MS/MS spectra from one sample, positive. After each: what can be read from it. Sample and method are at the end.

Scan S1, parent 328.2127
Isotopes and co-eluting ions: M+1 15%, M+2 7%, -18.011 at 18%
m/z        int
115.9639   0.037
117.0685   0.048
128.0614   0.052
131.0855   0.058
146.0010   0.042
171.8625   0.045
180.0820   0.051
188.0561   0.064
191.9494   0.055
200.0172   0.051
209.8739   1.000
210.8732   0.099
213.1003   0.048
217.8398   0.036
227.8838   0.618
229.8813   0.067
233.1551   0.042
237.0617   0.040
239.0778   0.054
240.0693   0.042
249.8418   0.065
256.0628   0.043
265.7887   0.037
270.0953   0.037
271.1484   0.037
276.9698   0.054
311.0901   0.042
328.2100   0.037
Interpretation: Best ion formula, uncertain: C17H30NO5+. Another ion of the same compound would help confirm this. Some main peaks are unassigned, so the spectrum may be mixed. It comes off at 5.4 min. Energy setting: 15.

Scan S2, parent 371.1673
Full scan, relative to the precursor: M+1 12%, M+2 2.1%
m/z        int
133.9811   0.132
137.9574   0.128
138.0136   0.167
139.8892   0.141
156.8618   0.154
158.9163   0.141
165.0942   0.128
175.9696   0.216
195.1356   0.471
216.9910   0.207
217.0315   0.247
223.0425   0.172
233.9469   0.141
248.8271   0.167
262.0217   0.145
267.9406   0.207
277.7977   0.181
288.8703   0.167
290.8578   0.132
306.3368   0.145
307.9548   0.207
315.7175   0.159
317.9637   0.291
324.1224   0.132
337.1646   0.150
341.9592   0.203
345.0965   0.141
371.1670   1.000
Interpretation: Best ion formula, uncertain: C16H28NaO8+. This scan alone may not settle the call. Some main peaks are unassigned, so the spectrum may be mixed. It comes off at 5.4 min. Energy setting: 15.

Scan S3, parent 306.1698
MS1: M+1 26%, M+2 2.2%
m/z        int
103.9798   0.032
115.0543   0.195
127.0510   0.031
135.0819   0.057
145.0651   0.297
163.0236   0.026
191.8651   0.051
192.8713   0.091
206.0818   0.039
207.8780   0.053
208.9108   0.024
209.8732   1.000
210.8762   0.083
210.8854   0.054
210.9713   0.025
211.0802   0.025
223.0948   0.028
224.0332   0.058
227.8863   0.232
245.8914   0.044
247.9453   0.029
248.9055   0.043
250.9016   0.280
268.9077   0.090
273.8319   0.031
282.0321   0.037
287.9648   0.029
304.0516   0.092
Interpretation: Best ion formula, uncertain: C17H24NO4+. This scan alone may not settle the call. Some main peaks are unassigned, so the spectrum may be mixed. It comes off at 5.4 min. Energy setting: 15.

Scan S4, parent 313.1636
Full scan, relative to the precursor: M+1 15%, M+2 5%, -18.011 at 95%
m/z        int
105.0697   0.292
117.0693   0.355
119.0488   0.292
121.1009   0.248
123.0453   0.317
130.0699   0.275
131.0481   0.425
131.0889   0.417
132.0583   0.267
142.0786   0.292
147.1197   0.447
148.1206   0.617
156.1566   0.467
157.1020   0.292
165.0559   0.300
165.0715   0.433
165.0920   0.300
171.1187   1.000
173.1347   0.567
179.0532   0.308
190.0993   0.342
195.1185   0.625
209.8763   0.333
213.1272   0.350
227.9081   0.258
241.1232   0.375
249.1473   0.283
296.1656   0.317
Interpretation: Best ion formula, uncertain: C16H25O6+. Some main peaks are unassigned, so the spectrum may be mixed. It comes off at 5.5 min. Energy setting: 15.

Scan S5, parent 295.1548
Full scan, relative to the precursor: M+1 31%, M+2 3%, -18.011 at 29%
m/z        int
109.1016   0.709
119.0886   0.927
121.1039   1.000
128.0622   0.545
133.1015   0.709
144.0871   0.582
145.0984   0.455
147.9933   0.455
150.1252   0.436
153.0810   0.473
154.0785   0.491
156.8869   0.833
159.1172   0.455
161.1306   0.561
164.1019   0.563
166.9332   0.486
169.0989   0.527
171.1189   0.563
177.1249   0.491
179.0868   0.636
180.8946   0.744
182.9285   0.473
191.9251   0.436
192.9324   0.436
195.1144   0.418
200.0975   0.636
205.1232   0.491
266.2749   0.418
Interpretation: Best ion formula, uncertain: C16H23O5+. This scan alone may not settle the call. Some main peaks are unassigned, so the spectrum may be mixed. It comes off at 5.6 min. Energy setting: 15.

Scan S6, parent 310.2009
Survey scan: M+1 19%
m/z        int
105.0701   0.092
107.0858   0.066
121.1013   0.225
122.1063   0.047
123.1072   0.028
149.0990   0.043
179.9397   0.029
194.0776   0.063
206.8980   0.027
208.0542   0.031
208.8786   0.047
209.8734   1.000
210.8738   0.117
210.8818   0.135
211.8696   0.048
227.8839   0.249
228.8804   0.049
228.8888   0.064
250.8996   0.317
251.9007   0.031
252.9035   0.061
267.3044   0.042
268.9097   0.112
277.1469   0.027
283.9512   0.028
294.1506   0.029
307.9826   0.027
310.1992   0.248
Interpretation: Best ion formula, uncertain: C17H28NO4+. This scan alone may not settle the call. Some main peaks are unassigned, so the spectrum may be mixed. It comes off at 5.6 min. Energy setting: 15.

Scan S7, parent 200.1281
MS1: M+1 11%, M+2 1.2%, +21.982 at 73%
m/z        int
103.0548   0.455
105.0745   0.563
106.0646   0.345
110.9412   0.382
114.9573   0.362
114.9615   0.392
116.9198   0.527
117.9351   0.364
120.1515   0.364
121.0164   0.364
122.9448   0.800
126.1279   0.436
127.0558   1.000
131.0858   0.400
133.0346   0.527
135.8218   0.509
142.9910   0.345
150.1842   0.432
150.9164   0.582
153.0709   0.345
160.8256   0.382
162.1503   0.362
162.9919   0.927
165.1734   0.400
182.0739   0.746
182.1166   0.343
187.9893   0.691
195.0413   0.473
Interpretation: Best ion formula, uncertain: C10H18NO3+. Some main peaks are unassigned, so the spectrum may be mixed. It comes off at 5.6 min. Energy setting: 15.

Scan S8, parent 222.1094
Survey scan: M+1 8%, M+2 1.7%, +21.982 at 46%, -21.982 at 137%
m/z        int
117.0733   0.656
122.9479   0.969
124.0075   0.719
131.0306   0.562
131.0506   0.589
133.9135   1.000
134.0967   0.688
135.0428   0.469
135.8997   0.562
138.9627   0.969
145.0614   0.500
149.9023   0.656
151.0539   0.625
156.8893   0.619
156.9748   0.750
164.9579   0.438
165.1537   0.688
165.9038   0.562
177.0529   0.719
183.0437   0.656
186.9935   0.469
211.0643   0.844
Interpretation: Best ion formula, uncertain: C10H17NNaO3+. Another ion of the same compound would help confirm this. Some main peaks are unassigned, so the spectrum may be mixed. It comes off at 5.6 min. Energy setting: 15.

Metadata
MS platform: Waters SYNAPT G2-S
